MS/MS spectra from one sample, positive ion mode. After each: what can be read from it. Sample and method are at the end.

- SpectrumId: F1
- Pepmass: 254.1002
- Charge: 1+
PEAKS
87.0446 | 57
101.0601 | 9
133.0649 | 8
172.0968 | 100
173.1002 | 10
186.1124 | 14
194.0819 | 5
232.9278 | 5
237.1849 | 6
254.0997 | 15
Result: Tentatively 2-[acetyl(2-acetyloxyethyl)amino]ethyl acetate, CC(=O)OCCN(CCOC(C)=O)C(C)=O (C10H17NO5, [M+Na]+). Confidence 0.62. Retention time: 276 s.
Ranked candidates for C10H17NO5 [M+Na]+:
  2-[acetyl(2-acetyloxyethyl)amino]ethyl acetate, CC(=O)OCCN(CCOC(C)=O)C(C)=O (62%)
  none of these (38%)
Fragment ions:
  87.0446: C4H7O2+ (C6H10NNaO3 lost)
  101.0601: C5H9O2+ (C5H8NNaO3 lost)
  133.0649: C9H9O+ (CH8NNaO4 lost)
  172.0968: C8H14NO3+ (C2H3NaO2 lost)
  186.1124: C9H16NO3+ (CHNaO2 lost)
  194.0819: C10H12NO3+ (H5NaO2 lost)
  254.0997: C10H17NNaO5+ precursor

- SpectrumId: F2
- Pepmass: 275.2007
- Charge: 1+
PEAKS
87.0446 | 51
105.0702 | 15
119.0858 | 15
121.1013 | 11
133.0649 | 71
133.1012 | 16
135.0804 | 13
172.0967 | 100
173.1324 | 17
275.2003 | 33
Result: Likely formula C18H26O2 ([M+H]+, ion C18H27O2+). Confidence 0.72. Retention time: 278 s.
Fragment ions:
  87.0446: C4H7O2+ (C14H20 lost)
  105.0702: C8H9+ (C10H18O2 lost)
  119.0858: C9H11+ (C9H16O2 lost)
  121.1013: C9H13+ (C9H14O2 lost)
  133.0649: C9H9O+ (C9H18O lost)
  133.1012: C10H13+ (C8H14O2 lost)
  135.0804: C9H11O+ (C9H16O lost)
  173.1324: C13H17+ (C5H10O2 lost)
  275.2003: C18H27O2+ precursor

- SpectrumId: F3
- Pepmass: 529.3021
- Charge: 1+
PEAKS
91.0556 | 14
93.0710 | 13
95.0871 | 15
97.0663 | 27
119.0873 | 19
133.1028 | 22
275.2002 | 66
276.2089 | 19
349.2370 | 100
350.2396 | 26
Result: Formula: undetermined. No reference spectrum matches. Retention time: 270 s.

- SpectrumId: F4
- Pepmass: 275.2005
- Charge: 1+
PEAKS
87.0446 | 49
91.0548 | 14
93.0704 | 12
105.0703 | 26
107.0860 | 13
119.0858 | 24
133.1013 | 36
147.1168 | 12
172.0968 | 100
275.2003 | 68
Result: Ion formula C18H27O2+; adduct and structure open. Confidence 1.00. Retention time: 291 s.
Fragment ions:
  87.0446: C4H7O2+ (C14H20 lost)
  91.0548: C7H7+ (C11H20O2 lost)
  93.0704: C7H9+ (C11H18O2 lost)
  105.0703: C8H9+ (C10H18O2 lost)
  107.0860: C8H11+ (C10H16O2 lost)
  119.0858: C9H11+ (C9H16O2 lost)
  133.1013: C10H13+ (C8H14O2 lost)
  147.1168: C11H15+ (C7H12O2 lost)
  275.2003: C18H27O2+ precursor

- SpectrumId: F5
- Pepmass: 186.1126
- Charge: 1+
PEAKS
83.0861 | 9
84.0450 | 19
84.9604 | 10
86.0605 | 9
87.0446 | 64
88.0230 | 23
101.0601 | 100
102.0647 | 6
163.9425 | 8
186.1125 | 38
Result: Ion formula probably C9H16NO3+. Confidence 0.78. Retention time: 271 s.
Fragment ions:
  83.0861: C6H11+ (C3H5NO3 lost)
  84.0450: C4H6NO+ (C5H10O2 lost)
  86.0605: C4H8NO+ (C5H8O2 lost)
  87.0446: C4H7O2+ (C5H9NO lost)
  101.0601: C5H9O2+ (C4H7NO lost)
  186.1125: C9H16NO3+ precursor

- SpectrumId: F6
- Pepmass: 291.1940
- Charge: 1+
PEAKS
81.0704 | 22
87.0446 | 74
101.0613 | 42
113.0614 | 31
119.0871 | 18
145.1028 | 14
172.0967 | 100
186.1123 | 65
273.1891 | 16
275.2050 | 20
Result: Ion formula probably C18H27O3+. Some main peaks are unassigned, so the spectrum may be mixed. Retention time: 273 s.

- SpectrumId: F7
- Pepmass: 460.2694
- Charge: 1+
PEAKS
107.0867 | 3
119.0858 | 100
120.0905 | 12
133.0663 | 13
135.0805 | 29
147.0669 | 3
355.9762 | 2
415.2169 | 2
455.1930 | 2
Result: Low-mass fragments fit 119.0858 C9H11+. Formula: undetermined. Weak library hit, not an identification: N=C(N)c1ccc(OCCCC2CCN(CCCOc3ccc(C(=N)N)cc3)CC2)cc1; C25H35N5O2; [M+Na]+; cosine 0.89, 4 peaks. Retention time: 284 s.

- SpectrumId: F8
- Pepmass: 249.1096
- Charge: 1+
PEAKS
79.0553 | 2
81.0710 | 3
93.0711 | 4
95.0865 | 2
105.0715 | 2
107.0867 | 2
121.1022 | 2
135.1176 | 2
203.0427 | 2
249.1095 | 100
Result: Ion formula probably C12H18NaO4+. This scan alone may not settle the call. Retention time: 289 s.

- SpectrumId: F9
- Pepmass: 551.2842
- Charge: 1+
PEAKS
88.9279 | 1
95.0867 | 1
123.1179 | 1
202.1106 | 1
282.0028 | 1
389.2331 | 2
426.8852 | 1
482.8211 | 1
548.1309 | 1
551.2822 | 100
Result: Ion formula probably C27H44NaO10+. This scan alone may not settle the call. Retention time: 270 s.

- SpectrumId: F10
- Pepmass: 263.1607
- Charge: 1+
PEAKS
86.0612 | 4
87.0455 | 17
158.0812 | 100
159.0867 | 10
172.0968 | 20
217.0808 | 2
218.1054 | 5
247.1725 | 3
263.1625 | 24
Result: Ion formula probably C11H23N2O5+. This scan alone may not settle the call. Confidence 0.78. Retention time: 271 s.
Fragment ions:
  158.0812: C7H12NO3+ (C4H11NO2 lost)
  172.0968: C8H14NO3+ (C3H9NO2 lost)
  263.1625: C11H23N2O5+ precursor

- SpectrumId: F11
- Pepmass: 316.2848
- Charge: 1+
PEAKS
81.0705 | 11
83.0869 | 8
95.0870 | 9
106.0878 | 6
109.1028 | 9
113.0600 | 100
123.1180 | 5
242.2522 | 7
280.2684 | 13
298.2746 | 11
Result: Ion formula C18H38NO3+; adduct and structure open. This scan alone may not settle the call. Confidence 0.96. Retention time: 301 s.
Fragment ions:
  81.0705: C6H9+
  113.0600: C6H9O2+
  123.1180: C9H15+ (C9H23NO3 lost)
  298.2746: C18H36NO2+ (H2O lost)

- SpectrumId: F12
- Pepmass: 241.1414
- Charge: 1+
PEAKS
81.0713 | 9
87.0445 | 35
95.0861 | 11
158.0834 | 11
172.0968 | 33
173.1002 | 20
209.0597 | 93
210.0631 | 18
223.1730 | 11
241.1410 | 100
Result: Low-mass fragments fit 87.0445 C4H7O2+. Formula: undetermined. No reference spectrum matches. Retention time: 275 s.

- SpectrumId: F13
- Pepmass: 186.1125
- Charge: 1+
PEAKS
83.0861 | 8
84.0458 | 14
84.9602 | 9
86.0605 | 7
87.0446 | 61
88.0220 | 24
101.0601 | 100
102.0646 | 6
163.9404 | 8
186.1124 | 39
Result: Ion formula probably C9H16NO3+. Confidence 0.78. Retention time: 283 s.
Fragment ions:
  83.0861: C6H11+ (C3H5NO3 lost)
  86.0605: C4H8NO+ (C5H8O2 lost)
  87.0446: C4H7O2+ (C5H9NO lost)
  101.0601: C5H9O2+ (C4H7NO lost)
  186.1124: C9H16NO3+ precursor

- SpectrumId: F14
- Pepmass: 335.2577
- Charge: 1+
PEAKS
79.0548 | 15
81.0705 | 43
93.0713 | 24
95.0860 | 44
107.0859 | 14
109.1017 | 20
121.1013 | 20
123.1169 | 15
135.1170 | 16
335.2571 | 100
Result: Tentatively the lipid MG 18:3 (C21H36O4, [M+H-H2O]+). Confidence 0.51. Retention time: 290 s.
Fragment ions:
  79.0548: C6H7+
  81.0705: C6H9+
  95.0860: C7H11+
  107.0859: C8H11+
  109.1017: C8H13+
  121.1013: C9H13+
  123.1169: C9H15+
  135.1170: C10H15+
  335.2571: C21H35O3+ precursor

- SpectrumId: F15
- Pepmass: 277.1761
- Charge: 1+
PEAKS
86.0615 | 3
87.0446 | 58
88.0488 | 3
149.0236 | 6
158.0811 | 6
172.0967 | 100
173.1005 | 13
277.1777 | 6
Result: Ion formula probably C12H25N2O5+. Confidence 0.90. Retention time: 284 s.
Fragment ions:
  87.0446: C4H7O2+ (C8H18N2O3 lost)
  149.0236: C8H5O3+ (C4H20N2O2 lost)
  158.0811: C7H12NO3+ (C5H13NO2 lost)
  172.0967: C8H14NO3+ (C4H11NO2 lost)
  277.1777: C12H25N2O5+ precursor

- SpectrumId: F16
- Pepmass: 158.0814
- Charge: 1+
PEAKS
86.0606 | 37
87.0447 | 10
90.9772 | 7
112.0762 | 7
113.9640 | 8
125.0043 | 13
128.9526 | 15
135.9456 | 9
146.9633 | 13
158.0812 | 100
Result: Ion formula C7H12NO3+; adduct and structure open. Another ion of the same compound would help confirm this. Retention time: 275 s.

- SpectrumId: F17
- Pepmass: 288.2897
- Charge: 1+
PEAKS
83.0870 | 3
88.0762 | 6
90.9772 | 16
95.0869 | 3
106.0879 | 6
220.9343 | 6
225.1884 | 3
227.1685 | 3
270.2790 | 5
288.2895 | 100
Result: Ion formula C17H38NO2+; adduct and structure open. Retention time: 283 s.

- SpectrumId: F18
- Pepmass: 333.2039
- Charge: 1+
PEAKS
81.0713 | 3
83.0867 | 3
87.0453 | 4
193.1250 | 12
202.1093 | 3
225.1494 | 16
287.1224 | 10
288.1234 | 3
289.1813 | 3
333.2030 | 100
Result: Ion formula probably C18H30NaO4+. This scan alone may not settle the call. Retention time: 280 s.

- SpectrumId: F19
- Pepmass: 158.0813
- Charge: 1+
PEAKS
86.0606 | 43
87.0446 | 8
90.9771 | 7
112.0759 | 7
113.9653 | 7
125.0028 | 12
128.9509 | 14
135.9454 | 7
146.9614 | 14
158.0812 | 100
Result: Reads as inorganic or metal-containing ion. This scan alone may not settle the call. Confidence 0.78. Retention time: 281 s.

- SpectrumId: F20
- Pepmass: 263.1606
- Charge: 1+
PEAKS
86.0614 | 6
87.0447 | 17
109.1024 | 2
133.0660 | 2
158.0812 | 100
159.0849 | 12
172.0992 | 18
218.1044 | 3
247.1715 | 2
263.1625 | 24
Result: Ion formula probably C11H23N2O5+. This scan alone may not settle the call. Confidence 0.78. Retention time: 282 s.
Fragment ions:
  87.0447: C4H7O2+ (C7H16N2O3 lost)
  158.0812: C7H12NO3+ (C4H11NO2 lost)
  172.0992: C11H12N2+•
  263.1625: C11H23N2O5+ precursor

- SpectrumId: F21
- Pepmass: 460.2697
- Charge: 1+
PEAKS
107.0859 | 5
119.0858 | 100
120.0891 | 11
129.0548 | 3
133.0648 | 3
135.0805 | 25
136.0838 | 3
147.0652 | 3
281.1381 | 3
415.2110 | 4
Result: Likely formula C26H34O6 ([M+NH4]+, ion C26H38NO6+). This scan alone may not settle the call. Confidence 0.74. Retention time: 299 s.
Fragment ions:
  107.0859: C8H11+
  119.0858: C9H11+
  135.0805: C9H11O+
  415.2110: C24H31O6+ (C2H7N lost)

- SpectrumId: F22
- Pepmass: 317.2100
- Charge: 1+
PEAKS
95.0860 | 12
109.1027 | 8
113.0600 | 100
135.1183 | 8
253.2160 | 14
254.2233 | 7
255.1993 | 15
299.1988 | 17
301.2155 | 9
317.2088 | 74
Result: Ion formula probably C18H30NaO3+. Confidence 0.72. Retention time: 308 s.
Fragment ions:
  95.0860: C7H11+
  113.0600: C6H9O2+
  253.2160: C16H29O2+ (C2HNaO lost)
  299.1988: C18H28NaO2+ (H2O lost)
  317.2088: C18H30NaO3+ precursor

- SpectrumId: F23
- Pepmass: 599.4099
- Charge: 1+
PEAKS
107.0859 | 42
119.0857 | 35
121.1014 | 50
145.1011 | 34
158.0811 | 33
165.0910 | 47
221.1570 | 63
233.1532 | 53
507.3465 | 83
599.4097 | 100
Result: Ion formula probably C40H55O4+. Confidence 0.79. Retention time: 307 s.
Fragment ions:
  107.0859: C8H11+
  119.0857: C9H11+
  121.1014: C9H13+
  145.1011: C11H13+
  165.0910: C10H13O2+
  233.1532: C15H21O2+
  507.3465: C33H47O4+ (C7H8 lost)
  599.4097: C40H55O4+ precursor

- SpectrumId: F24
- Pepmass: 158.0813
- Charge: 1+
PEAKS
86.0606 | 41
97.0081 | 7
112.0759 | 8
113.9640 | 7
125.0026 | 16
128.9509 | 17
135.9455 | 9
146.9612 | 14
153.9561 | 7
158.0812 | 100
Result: Ion formula C7H12NO3+; adduct and structure open. Another ion of the same compound would help confirm this. Retention time: 269 s.

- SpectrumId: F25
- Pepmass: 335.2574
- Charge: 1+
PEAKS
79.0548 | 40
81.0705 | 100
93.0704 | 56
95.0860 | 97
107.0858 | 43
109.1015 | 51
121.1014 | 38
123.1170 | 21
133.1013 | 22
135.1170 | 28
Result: Ranked ion formulas (unconfirmed): C21H35O3+ (score 0.88, explains 93%). Under C21H35O3+: main product ions: 135.1170 C10H15+, 133.1013 C10H13+, 123.1170 C9H15+, 121.1014 C9H13+, 109.1015 C8H13+, 107.0858 C8H11+, 95.0860 C7H11+, 93.0704 C7H9+, 81.0705 C6H9+, 79.0548 C6H7+. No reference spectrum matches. Retention time: 310 s.

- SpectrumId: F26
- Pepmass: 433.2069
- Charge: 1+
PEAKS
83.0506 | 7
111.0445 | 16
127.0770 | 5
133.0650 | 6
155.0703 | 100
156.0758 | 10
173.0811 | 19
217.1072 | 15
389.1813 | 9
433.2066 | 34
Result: Tentatively 1,4,7,14,17,20-hexaoxacyclohexacosane-8,13,21,26-tetrone, O=C1CCCCC(=O)OCCOCCOC(=O)CCCCC(=O)OCCOCCO1 (C20H32O10, [M+H]+). Class: Carboxylic acids and derivatives. Confidence 0.67. Retention time: 286 s.
Ranked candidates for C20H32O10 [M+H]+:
  1,4,7,14,17,20-hexaoxacyclohexacosane-8,13,21,26-tetrone, O=C1CCCCC(=O)OCCOCCOC(=O)CCCCC(=O)OCCOCCO1 (67%)
  none of these (33%)
Fragment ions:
  111.0445: C6H7O2+
  133.0650: C9H9O+
  155.0703: C8H11O3+
  173.0811: C8H13O4+
  217.1072: C10H17O5+
  389.1813: C18H29O9+ (C2H4O lost)
  433.2066: C20H33O10+ precursor

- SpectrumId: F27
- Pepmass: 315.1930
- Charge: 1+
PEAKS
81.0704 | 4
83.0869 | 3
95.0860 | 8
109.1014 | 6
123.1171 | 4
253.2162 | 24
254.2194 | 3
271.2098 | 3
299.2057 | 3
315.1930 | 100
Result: Ion formula C18H28NaO3+; adduct and structure open. Another ion of the same compound would help confirm this. Retention time: 313 s.

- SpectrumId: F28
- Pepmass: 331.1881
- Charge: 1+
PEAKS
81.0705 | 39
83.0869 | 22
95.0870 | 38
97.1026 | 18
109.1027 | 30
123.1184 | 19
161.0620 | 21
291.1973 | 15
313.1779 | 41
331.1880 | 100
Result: Likely formula C18H28O4 ([M+Na]+, ion C18H28NaO4+). Retention time: 312 s.

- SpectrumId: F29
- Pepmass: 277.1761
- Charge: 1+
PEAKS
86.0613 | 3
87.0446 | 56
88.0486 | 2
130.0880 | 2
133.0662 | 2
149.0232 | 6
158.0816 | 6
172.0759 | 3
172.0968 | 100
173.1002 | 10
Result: Ion formula probably C12H25N2O5+. Confidence 0.90. Retention time: 274 s.
Fragment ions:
  87.0446: C4H7O2+ (C8H18N2O3 lost)
  149.0232: C8H5O3+ (C4H20N2O2 lost)
  158.0816: C7H12NO3+ (C5H13NO2 lost)
  172.0968: C8H14NO3+ (C4H11NO2 lost)

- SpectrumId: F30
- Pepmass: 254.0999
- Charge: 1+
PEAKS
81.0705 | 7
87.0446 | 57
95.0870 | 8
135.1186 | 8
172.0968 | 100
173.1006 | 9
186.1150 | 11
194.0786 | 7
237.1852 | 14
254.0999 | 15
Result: Tentatively 2-[acetyl(2-acetyloxyethyl)amino]ethyl acetate, CC(=O)OCCN(CCOC(C)=O)C(C)=O (C10H17NO5, [M+Na]+). Confidence 0.60. Retention time: 297 s.
Ranked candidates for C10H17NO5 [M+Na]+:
  2-[acetyl(2-acetyloxyethyl)amino]ethyl acetate, CC(=O)OCCN(CCOC(C)=O)C(C)=O (60%)
  none of these (40%)
Fragment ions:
  81.0705: C6H9+ (C4H8NNaO5 lost)
  87.0446: C4H7O2+ (C6H10NNaO3 lost)
  172.0968: C8H14NO3+ (C2H3NaO2 lost)
  194.0786: C8H13NNaO3+ (C2H4O2 lost)
  254.0999: C10H17NNaO5+ precursor

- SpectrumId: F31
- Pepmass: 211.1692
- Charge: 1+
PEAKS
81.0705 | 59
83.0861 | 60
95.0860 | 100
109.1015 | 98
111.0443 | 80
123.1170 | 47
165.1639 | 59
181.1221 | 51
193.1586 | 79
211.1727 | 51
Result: Mass differences fit H2O to 193.1586, CH2O2 to 165.1639. Low-mass fragments fit 165.1639 C12H21+, 123.1170 C9H15+, 111.0443 C6H7O2+, 109.1015 C8H13+, 95.0860 C7H11+, 83.0861 C6H11+, 81.0705 C6H9+. Formula: undetermined. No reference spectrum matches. Retention time: 302 s.

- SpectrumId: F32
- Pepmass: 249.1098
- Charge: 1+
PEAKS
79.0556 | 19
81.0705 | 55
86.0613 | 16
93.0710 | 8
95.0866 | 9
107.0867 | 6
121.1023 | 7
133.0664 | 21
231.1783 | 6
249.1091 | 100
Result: Ion formula probably C12H18NaO4+. Confidence 0.51. Retention time: 301 s.
Fragment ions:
  81.0705: C6H9+ (C6H9NaO4 lost)
  93.0710: C7H9+ (C5H9NaO4 lost)
  95.0866: C7H11+ (C5H7NaO4 lost)
  107.0867: C8H11+ (C4H7NaO4 lost)
  121.1023: C9H13+ (C3H5NaO4 lost)
  249.1091: C12H18NaO4+ precursor

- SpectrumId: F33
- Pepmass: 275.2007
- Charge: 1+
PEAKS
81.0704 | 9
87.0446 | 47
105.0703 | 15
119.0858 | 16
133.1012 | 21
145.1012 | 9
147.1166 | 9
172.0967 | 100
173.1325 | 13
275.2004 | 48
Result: Ion formula C18H27O2+; adduct and structure open. Confidence 1.00. Retention time: 285 s.
Fragment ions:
  81.0704: C6H9+ (C12H18O2 lost)
  87.0446: C4H7O2+ (C14H20 lost)
  105.0703: C8H9+ (C10H18O2 lost)
  119.0858: C9H11+ (C9H16O2 lost)
  133.1012: C10H13+ (C8H14O2 lost)
  145.1012: C11H13+ (C7H14O2 lost)
  147.1166: C11H15+ (C7H12O2 lost)
  173.1325: C13H17+ (C5H10O2 lost)
  275.2004: C18H27O2+ precursor

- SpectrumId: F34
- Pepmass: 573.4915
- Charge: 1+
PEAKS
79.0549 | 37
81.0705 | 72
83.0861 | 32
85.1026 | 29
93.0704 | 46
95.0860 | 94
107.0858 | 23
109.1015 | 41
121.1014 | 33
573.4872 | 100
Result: Low-mass fragments fit 121.1014 C9H13+, 109.1015 C8H13+, 107.0858 C8H11+, 95.0860 C7H11+, 93.0704 C7H9+, 83.0861 C6H11+, 81.0705 C6H9+, 79.0549 C6H7+. Ranked ion formulas (unconfirmed): C34H69O4S+ (score 0.13, explains 92%). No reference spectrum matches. Retention time: 315 s.

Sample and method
Source: Zea mays
Instrument: Q-Exactive
Sample: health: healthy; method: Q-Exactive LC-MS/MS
Study: 3D-Maize I
MassIVE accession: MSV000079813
